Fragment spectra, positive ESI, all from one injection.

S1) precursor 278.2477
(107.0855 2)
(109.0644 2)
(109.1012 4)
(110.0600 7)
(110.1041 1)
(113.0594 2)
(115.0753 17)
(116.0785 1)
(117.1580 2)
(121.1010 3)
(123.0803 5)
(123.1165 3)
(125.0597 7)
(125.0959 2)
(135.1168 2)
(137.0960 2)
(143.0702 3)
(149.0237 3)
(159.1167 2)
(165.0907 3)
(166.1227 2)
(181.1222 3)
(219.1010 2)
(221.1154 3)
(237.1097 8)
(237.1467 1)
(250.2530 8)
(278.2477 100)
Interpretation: Losses from the precursor: CO to 250.2530. Small ions: 166.1227 C10H16NO+, 137.0960 C9H13O+, 135.1168 C10H15+, 125.0959 C8H13O+, 123.1165 C9H15+, 123.0803 C8H11O+, 121.1010 C9H13+, 110.0600 C6H8NO+, 109.1012 C8H13+, 109.0644 C7H9O+, 107.0855 C8H11+. No formula scored well. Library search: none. Eluted at 453 s.

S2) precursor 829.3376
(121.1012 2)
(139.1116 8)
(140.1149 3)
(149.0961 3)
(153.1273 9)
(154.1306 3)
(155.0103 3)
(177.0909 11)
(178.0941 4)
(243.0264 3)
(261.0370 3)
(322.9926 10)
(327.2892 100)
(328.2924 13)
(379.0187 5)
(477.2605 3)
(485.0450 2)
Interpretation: Small ions: 153.1273 C10H17O+, 139.1116 C9H15O+. No formula scored well. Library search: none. Eluted at 454 s.

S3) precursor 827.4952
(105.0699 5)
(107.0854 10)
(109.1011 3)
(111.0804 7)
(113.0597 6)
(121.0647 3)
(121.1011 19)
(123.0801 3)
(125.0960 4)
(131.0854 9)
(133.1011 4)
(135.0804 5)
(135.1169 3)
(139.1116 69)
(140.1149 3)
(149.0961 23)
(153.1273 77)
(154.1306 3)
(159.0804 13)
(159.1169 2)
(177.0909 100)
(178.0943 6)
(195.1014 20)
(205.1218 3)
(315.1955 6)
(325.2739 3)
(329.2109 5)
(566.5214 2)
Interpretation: Tentative composition C47H71O12+. Another ion of the same compound would help confirm this. Eluted at 454 s.
Fragment ions: 105.0699 C8H9+ | 107.0854 C8H11+ | 111.0804 C7H11O+ | 113.0597 C6H9O2+ | 121.1011 C9H13+ | 131.0854 C10H11+ | 133.1011 C10H13+ | 135.0804 C9H11O+ | 139.1116 C9H15O+ | 149.0961 C10H13O+ | 153.1273 C10H17O+ | 159.0804 C11H11O+ | 177.0909 C11H13O2+ | 195.1014 C11H15O3+ | 315.1955 C20H27O3+ | 329.2109 C21H29O3+

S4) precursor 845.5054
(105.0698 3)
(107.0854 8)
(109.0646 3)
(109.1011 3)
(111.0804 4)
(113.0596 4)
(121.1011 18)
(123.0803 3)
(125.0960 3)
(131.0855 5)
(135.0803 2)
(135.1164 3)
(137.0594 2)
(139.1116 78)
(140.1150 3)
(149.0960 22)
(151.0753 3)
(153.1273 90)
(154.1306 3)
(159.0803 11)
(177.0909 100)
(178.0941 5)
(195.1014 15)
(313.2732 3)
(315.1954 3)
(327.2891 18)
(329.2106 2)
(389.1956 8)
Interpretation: Tentative composition C47H73O13+. Eluted at 455 s.
Fragment ions: 107.0854 C8H11+ | 111.0804 C7H11O+ | 121.1011 C9H13+ | 131.0855 C10H11+ | 139.1116 C9H15O+ | 149.0960 C10H13O+ | 153.1273 C10H17O+ | 159.0803 C11H11O+ | 177.0909 C11H13O2+ | 195.1014 C11H15O3+ | 327.2891 C20H39O3+ | 389.1956 C22H29O6+

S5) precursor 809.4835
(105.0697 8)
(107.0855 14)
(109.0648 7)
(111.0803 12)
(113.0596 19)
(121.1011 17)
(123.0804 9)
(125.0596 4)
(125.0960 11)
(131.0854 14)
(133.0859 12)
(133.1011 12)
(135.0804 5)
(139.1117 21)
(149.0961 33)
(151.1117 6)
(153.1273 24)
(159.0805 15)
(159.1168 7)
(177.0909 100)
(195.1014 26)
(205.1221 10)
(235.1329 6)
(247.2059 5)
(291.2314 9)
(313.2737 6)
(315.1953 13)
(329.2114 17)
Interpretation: Small ions: 159.1168 C12H15+, 153.1273 C10H17O+, 151.1117 C10H15O+, 149.0961 C10H13O+, 139.1117 C9H15O+, 133.1011 C10H13+, 133.0859 C6H13O3+, 131.0854 C10H11+, 125.0960 C8H13O+, 123.0804 C8H11O+, 121.1011 C9H13+, 113.0596 C6H9O2+, 111.0803 C7H11O+, 109.0648 C7H9O+, 107.0855 C8H11+, 105.0697 C8H9+. No formula scored well. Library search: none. Eluted at 456 s.

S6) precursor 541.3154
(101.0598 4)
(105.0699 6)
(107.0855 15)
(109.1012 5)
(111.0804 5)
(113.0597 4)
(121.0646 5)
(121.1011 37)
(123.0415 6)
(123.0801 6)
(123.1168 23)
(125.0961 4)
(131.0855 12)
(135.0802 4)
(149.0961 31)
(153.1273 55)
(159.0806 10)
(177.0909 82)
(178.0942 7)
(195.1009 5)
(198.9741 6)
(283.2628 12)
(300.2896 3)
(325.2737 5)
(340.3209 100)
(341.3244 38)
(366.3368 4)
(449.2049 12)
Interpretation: Tentative composition C32H45O7+. Eluted at 457 s.
Fragment ions: 105.0699 C8H9+ | 107.0855 C8H11+ | 109.1012 C8H13+ | 111.0804 C7H11O+ | 121.0646 C8H9O+ | 121.1011 C9H13+ | 123.0801 C8H11O+ | 123.1168 C9H15+ | 125.0961 C8H13O+ | 131.0855 C10H11+ | 149.0961 C10H13O+ | 153.1273 C10H17O+ | 159.0806 C11H11O+ | 177.0909 C11H13O2+ | 195.1009 C11H15O3+ | 283.2628 C18H35O2+ | 325.2737 C20H37O3+

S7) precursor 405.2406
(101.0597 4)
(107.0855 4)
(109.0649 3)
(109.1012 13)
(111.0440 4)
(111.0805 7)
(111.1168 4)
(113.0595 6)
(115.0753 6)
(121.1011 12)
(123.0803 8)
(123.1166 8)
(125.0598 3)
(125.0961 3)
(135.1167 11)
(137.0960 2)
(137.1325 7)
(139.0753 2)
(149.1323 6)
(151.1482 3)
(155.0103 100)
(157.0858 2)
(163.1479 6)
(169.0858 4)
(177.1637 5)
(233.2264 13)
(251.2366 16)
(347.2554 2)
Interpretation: Tentative composition C20H38O6P+. Eluted at 461 s.
Fragment ions: 101.0597 C5H9O2+ | 109.1012 C8H13+ | 111.0805 C7H11O+ | 111.1168 C8H15+ | 113.0595 C6H9O2+ | 115.0753 C6H11O2+ | 121.1011 C9H13+ | 123.0803 C8H11O+ | 123.1166 C9H15+ | 135.1167 C10H15+ | 137.1325 C10H17+ | 149.1323 C11H17+ | 155.0103 C3H8O5P+ | 163.1479 C12H19+ | 169.0858 C9H13O3+ | 177.1637 C13H21+ | 233.2264 C17H29+ | 251.2366 C17H31O+
Possible structures for C20H37O6P [M+H]+ (probability): CCCCCCC1CC1CCCCCCCC(=O)OCC1COP(=O)(O)O1 37% | not listed 63%

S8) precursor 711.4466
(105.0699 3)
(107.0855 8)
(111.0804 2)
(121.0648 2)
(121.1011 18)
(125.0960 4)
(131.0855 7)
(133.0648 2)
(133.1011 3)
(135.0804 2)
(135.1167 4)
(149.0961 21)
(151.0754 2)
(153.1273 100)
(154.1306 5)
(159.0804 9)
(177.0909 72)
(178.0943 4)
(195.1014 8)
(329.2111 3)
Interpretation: [M+H-H2O]+ of C42H64O10; a weak lead is CCC(C=CC(=O)C(C)C(O)C(C)C1OC(=O)C=CC=CC(C)C(C(C)C(O)C(C)C(=O)C=CC(CC)C(C)O)OC(=O)C=CC=CC1C)C(C)O or something close to it. Eluted at 463 s.
Fragment ions: 107.0855 C8H11+ | 121.1011 C9H13+ | 131.0855 C10H11+ | 149.0961 C10H13O+ | 153.1273 C10H17O+ | 159.0804 C11H11O+ | 177.0909 C11H13O2+ | 195.1014 C11H15O3+
Possible structures for C42H64O10 [M+H-H2O]+ (probability): CCC(C=CC(=O)C(C)C(O)C(C)C1OC(=O)C=CC=CC(C)C(C(C)C(O)C(C)C(=O)C=CC(CC)C(C)O)OC(=O)C=CC=CC1C)C(C)O 13% | not listed 87%

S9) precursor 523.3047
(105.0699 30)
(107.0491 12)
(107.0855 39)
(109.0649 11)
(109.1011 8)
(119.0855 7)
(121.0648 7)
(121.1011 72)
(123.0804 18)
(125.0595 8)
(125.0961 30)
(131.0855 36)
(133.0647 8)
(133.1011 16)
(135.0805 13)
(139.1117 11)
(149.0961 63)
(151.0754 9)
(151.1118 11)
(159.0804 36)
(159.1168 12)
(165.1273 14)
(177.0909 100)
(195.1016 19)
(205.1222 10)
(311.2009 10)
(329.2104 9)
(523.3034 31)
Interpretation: Tentative composition C32H43O6+. Eluted at 463 s.
Fragment ions: 105.0699 C8H9+ | 107.0491 C7H7O+ | 107.0855 C8H11+ | 109.0649 C7H9O+ | 109.1011 C8H13+ | 119.0855 C9H11+ | 121.0648 C8H9O+ | 121.1011 C9H13+ | 123.0804 C8H11O+ | 125.0595 C7H9O2+ | 125.0961 C8H13O+ | 131.0855 C10H11+ | 133.0647 C9H9O+ | 133.1011 C10H13+ | 135.0805 C9H11O+ | 139.1117 C9H15O+ | 149.0961 C10H13O+ | 151.0754 C9H11O2+ | 151.1118 C10H15O+ | 159.0804 C11H11O+ | 159.1168 C12H15+ | 165.1273 C11H17O+ | 177.0909 C11H13O2+ | 195.1016 C11H15O3+ | 205.1222 C13H17O2+ | 311.2009 C21H27O2+ | 329.2104 C21H29O3+ | 523.3034 C32H43O6+ precursor

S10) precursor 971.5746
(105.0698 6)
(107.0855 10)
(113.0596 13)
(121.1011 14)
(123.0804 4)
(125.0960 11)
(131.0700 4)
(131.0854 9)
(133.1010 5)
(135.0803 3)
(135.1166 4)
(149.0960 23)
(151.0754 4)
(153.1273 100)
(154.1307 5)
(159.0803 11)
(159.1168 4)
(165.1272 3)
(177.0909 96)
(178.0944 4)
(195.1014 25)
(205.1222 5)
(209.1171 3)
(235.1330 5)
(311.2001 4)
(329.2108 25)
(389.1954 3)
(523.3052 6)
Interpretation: [M+H-2H2O]+ of C54H86O17; a weak lead is CCC1C(C)OC(C(C)C(O)C(C)C2OC(=O)C=CC=CC(C)C(C(C)C(O)C(C)C3(O)CC(OC4CC(O)C(O)C(C)O4)C(CC)C(C)O3)OC(=O)C=CC=CC2C)=CC1OC1CC(O)C(O)C(C)O1 or something close to it. Eluted at 464 s.
Fragment ions: 105.0698 C8H9+ | 107.0855 C8H11+ | 113.0596 C6H9O2+ | 121.1011 C9H13+ | 125.0960 C8H13O+ | 131.0700 C6H11O3+ | 131.0854 C10H11+ | 133.1010 C10H13+ | 149.0960 C10H13O+ | 151.0754 C9H11O2+ | 153.1273 C10H17O+ | 159.0803 C11H11O+ | 159.1168 C12H15+ | 177.0909 C11H13O2+ | 195.1014 C11H15O3+ | 205.1222 C13H17O2+ | 235.1330 C14H19O3+ | 329.2108 C21H29O3+

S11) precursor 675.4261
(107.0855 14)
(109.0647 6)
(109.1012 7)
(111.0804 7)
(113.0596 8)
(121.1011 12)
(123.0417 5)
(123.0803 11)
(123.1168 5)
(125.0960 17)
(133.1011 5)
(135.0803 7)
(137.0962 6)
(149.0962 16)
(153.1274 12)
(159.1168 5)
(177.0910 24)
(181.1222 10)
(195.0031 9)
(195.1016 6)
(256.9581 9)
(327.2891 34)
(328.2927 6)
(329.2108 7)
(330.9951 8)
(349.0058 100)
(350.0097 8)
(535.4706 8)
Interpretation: Tentative composition C42H59O7+. Another ion of the same compound would help confirm this. Eluted at 465 s.
Fragment ions: 107.0855 C8H11+ | 109.0647 C7H9O+ | 109.1012 C8H13+ | 111.0804 C7H11O+ | 113.0596 C6H9O2+ | 121.1011 C9H13+ | 123.0803 C8H11O+ | 123.1168 C9H15+ | 125.0960 C8H13O+ | 133.1011 C10H13+ | 135.0803 C9H11O+ | 137.0962 C9H13O+ | 149.0962 C10H13O+ | 153.1274 C10H17O+ | 159.1168 C12H15+ | 177.0910 C11H13O2+ | 181.1222 C11H17O2+ | 195.1016 C11H15O3+ | 327.2891 C20H39O3+ | 329.2108 C21H29O3+

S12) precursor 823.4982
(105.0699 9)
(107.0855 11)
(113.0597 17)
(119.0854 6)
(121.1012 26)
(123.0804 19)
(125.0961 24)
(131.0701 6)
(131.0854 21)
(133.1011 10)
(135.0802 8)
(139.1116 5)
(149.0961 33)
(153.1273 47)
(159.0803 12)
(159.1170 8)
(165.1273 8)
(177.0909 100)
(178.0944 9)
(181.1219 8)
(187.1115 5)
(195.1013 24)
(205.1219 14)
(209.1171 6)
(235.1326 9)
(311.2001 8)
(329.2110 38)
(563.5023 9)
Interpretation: Small ions: 165.1273 C11H17O+, 159.1170 C12H15+, 153.1273 C10H17O+, 149.0961 C10H13O+, 139.1116 C9H15O+, 135.0802 C9H11O+, 133.1011 C10H13+, 131.0854 C10H11+, 131.0701 C6H11O3+, 125.0961 C8H13O+, 123.0804 C8H11O+, 121.1012 C9H13+, 119.0854 C9H11+, 113.0597 C6H9O2+, 107.0855 C8H11+, 105.0699 C8H9+. No formula scored well. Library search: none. Eluted at 467 s.

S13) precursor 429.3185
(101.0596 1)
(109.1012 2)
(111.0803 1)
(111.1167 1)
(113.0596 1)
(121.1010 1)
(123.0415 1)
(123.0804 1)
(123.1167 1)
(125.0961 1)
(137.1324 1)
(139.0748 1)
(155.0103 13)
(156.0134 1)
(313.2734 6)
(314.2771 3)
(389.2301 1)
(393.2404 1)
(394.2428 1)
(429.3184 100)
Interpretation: Composition C22H46NaO6+; not identified further. Another ion of the same compound would help confirm this. Eluted at 469 s.

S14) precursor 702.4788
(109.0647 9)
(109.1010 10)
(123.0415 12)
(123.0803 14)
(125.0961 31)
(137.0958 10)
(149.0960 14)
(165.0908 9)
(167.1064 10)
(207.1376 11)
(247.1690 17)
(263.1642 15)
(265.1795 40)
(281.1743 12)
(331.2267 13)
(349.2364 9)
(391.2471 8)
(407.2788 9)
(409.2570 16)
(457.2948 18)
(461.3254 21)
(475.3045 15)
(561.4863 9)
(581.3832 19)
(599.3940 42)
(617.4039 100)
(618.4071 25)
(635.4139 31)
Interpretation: [M+NH4]+ of C37H64O11; a weak lead is CCC1(C2OC(C3OC(O)(CO)C(C)CC3C)CC2C)CCC(C2(C)CCC3(CC(OC)C(C)C(C(C)C(OC)C(C)C(=O)O)O3)O2)O1 or something close to it. Likely class: Fatty Acyls. Eluted at 470 s.
Fragment ions: 109.0647 C7H9O+ | 109.1010 C8H13+ | 123.0803 C8H11O+ | 125.0961 C8H13O+ | 137.0958 C9H13O+ | 149.0960 C10H13O+ | 165.0908 C10H13O2+ | 167.1064 C10H15O2+ | 207.1376 C13H19O2+ | 247.1690 C16H23O2+ | 263.1642 C16H23O3+ | 265.1795 C16H25O3+ | 281.1743 C16H25O4+ | 331.2267 C21H31O3+ | 349.2364 C21H33O4+ | 407.2788 C24H39O5+ | 409.2570 C23H37O6+ | 561.4863 C36H65O4+ | 599.3940 C36H55O7+ | 617.4039 C36H57O8+ (loss of CH11NO3) | 635.4139 C36H59O9+ (loss of CH9NO2)

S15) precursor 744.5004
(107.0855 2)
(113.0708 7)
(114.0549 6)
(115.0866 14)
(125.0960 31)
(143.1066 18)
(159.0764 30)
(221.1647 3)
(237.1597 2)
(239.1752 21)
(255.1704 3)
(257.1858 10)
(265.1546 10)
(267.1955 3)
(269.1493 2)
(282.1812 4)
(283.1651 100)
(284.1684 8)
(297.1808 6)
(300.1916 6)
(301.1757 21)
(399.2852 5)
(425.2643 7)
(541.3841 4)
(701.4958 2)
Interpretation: Small ions: 159.0764 C6H11N2O3+, 143.1066 C8H15O2+, 125.0960 C8H13O+, 115.0866 C5H11N2O+, 114.0549 C5H8NO2+, 113.0708 C5H9N2O+. No formula scored well. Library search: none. Eluted at 471 s.

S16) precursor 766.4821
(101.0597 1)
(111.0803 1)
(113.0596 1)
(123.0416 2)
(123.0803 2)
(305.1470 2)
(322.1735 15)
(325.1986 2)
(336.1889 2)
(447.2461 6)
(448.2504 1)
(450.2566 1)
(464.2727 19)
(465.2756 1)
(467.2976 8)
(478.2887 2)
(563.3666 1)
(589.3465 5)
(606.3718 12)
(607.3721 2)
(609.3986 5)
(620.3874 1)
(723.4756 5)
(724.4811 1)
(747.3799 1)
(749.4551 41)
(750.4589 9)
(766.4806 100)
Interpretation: Losses from the precursor: NH3 to 749.4551, HNCO to 723.4756. No formula scored well. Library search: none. Eluted at 473 s.

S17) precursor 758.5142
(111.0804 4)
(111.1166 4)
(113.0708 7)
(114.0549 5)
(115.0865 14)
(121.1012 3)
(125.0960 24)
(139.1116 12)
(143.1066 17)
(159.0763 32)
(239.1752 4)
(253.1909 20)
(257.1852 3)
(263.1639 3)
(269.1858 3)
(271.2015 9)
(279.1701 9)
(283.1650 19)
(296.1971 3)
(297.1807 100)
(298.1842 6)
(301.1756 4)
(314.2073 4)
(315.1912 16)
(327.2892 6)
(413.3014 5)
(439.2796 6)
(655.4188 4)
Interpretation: Small ions: 159.0763 C6H11N2O3+, 143.1066 C8H15O2+, 139.1116 C9H15O+, 125.0960 C8H13O+, 115.0865 C5H11N2O+, 114.0549 C5H8NO2+, 113.0708 C5H9N2O+. No formula scored well. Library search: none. Eluted at 478 s.

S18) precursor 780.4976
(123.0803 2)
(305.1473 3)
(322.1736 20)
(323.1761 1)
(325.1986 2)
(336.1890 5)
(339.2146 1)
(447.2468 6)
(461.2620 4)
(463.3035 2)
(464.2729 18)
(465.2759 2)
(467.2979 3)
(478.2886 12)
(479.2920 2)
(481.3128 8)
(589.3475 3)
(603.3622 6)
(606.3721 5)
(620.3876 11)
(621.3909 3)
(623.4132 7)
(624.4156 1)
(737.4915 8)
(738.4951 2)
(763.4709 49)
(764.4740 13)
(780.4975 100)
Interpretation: Losses from the precursor: NH3 to 763.4709, HNCO to 737.4915. No formula scored well. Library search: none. Eluted at 481 s.

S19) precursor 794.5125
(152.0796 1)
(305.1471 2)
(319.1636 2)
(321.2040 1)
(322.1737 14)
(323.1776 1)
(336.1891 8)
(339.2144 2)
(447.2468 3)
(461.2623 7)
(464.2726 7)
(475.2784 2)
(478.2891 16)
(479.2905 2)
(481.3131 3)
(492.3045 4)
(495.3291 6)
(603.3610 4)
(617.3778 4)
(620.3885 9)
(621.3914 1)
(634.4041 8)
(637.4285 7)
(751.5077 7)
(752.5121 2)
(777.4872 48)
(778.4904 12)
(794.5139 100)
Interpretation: Losses from the precursor: NH3 to 777.4872, HNCO to 751.5077. No formula scored well. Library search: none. Eluted at 489 s.

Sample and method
Source: Streptomyces sp.
Instrument: Q Exactive
Run details: extract: methanol; method: C18 reversed phase, positive mode DDA, Q Exactive; material: culture extract; time: 14 days; medium: ISP-2 agar
Project: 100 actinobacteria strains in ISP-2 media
